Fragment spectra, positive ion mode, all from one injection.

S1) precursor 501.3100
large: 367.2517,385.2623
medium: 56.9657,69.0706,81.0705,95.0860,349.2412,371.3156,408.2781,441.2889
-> Precursor loses C2H4O2 to 441.2889. Small ions: 95.0860 C7H11+. CE 27.5.

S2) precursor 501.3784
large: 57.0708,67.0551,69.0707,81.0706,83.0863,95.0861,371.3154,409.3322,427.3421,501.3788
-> Small ions: 95.0861 C7H11+. CE 27.5.

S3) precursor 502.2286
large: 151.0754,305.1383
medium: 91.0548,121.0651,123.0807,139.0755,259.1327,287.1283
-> Best ion formula, uncertain: C23H36NO11+. CE 27.5.
Assigned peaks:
- 305.1383: C17H21O5+
- 259.1327: C16H19O3+
- 151.0754: C9H11O2+
- 139.0755: C8H11O2+
- 123.0807: C8H11O+
- 121.0651: C8H9O+
- 91.0548: C7H7+

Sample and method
Species named by the depositors: Stemona japonica
Mass spectrometer: Q Exactive
Title: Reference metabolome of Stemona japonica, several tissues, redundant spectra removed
